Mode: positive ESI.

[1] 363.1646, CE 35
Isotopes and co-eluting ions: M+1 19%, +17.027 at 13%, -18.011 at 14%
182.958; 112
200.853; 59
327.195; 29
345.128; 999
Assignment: Formula candidates: C20H25ClFN2O+ 0.22. RT 2402 s.

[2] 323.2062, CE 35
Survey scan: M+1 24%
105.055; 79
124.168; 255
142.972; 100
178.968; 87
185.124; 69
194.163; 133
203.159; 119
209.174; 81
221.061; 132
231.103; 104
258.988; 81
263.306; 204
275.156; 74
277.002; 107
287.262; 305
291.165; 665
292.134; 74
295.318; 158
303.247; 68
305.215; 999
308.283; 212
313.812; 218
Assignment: Mass differences fit C5H7NO3 to 194.163. RT 2461 s.

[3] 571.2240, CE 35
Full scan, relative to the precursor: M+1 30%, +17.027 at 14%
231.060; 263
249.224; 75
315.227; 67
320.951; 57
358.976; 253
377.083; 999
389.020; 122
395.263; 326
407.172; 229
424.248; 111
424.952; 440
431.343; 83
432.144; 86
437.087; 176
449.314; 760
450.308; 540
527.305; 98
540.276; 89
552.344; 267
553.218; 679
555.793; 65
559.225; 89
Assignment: Formula candidates: C25H41N4O5P2S+ 0.13. RT 2383 s.

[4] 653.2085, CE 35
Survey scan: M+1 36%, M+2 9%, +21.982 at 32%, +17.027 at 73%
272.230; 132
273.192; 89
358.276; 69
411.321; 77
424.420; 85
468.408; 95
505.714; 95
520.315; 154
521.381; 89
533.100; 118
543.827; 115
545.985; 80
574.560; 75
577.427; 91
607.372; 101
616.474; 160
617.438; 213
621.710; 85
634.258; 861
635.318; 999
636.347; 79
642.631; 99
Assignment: Tentative composition C30H37O16+. A better scan would help confirm this. Some main peaks are unassigned, so the spectrum may be mixed. RT 2505 s.

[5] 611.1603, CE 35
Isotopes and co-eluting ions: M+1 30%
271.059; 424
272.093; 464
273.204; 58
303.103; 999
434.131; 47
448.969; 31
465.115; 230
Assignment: Ion formula C27H31O16+; adduct and structure open. A better scan would help confirm this. RT 2525 s.
Assigned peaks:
- m/z 271.059 C15H11O5+
- m/z 303.103 C20H15O3+

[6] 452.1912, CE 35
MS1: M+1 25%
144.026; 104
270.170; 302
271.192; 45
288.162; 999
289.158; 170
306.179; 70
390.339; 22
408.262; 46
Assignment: No annotation. RT 2383 s.

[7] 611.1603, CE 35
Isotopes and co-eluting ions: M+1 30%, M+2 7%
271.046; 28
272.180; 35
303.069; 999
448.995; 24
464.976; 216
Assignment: Ion formula C27H31O16+; adduct and structure open. A better scan would help confirm this. RT 2536 s.

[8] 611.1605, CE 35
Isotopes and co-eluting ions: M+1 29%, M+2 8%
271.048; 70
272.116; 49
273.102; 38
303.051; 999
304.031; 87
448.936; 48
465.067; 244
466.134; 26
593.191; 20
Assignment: Tentatively Delphinidin 3-rutinoside, CC1OC(OCC2OC(Oc3cc4c(O)cc(O)cc4[o+]c3-c3cc(O)c(O)c(O)c3)C(O)C(O)C2O)C(O)C(O)C1O or a related isomer (C27H31O16, [M]+). Class: Flavonoids. RT 2530 s.
Assigned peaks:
- m/z 303.051 C15H11O7+
- m/z 465.067 C20H17O13+ (C7H14O3 lost)
Possible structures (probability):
- Delphinidin 3-rutinoside, CC1OC(OCC2OC(Oc3cc4c(O)cc(O)cc4[o+]c3-c3cc(O)c(O)c(O)c3)C(O)C(O)C2O)C(O)C(O)C1O as [M]+: 0.05
- RUTIN, CC1OC(OCC2OC(Oc3c(-c4ccc(O)c(O)c4)oc4cc(O)cc(O)c4c3=O)C(O)C(O)C2O)C(O)C(O)C1O as [M+H]+: 0.05
- none of these: 0.90

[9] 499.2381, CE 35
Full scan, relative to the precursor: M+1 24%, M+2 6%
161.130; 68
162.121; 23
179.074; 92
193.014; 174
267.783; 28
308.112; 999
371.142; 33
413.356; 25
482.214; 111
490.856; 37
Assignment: Formula candidates: C21H40N4NaO4S2+ 0.14. RT 2393 s.

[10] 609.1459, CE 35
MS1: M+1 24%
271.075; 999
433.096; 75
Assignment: Tentative composition C27H29O16+. A better scan would help confirm this. RT 2531 s.
Assigned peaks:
- m/z 271.075 C19H11O2+
Possible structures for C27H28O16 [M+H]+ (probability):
- O=C(O)C1OC(Oc2cc3oc(-c4ccccc4)cc(=O)c3c(O)c2OC2OC(CO)C(O)C(O)C2O)C(O)C(O)C1O: 0.13
- Apigenin 7-glucuronosyl-glucoside, O=C(O)C1OC(OCC2OC(Oc3cc(O)c4c(=O)cc(-c5ccc(O)cc5)oc4c3)C(O)C(O)C2O)C(O)C(O)C1O: 0.05
- O=C(OC1OC(CO)C(O)C(O)C1O)C1OC(Oc2cc(O)c3c(=O)cc(-c4ccc(O)cc4)oc3c2)C(O)C(O)C1O: 0.05
- none of these: 0.77

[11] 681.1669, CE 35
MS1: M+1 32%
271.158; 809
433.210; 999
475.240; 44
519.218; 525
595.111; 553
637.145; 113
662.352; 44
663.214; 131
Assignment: Formula candidates: C25H40NaO16P2+ 0.28. RT 2488 s.

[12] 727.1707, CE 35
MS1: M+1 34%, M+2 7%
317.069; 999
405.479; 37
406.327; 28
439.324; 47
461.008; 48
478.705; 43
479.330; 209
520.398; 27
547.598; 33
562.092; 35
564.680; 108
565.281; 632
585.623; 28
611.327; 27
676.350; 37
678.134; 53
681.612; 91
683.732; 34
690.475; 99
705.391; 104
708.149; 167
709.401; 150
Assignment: Tentative composition C31H35O20+. Some main peaks are unassigned, so the spectrum may be mixed. RT 2376 s.

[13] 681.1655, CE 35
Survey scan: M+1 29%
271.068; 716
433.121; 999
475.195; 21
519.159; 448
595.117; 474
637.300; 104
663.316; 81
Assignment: Formula candidates: C24H34N4O17P+ 0.09. RT 2484 s.

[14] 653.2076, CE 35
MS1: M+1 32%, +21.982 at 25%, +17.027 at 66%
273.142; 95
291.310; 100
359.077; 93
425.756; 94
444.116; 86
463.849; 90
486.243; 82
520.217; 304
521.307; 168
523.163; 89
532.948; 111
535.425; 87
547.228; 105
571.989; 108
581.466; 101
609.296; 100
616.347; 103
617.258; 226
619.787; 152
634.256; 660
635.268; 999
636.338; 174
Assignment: Tentative composition C30H37O16+. Some main peaks are unassigned, so the spectrum may be mixed. RT 2508 s.

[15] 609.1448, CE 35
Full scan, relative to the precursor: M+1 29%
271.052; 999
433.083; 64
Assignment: Tentative composition C27H29O16+. A better scan would help confirm this. RT 2521 s.

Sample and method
Listed for the study as a whole: Petroselinum crispum, blank sample
Instrument: LTQ-FT (Thermo Fisher Scientific)
Sample: cultivar: Paramount; organism: Petroselinum crispum; tissue: shoot; treatment: cultivation shelf grown
Study: LC-MS analysis of parsley
Accession: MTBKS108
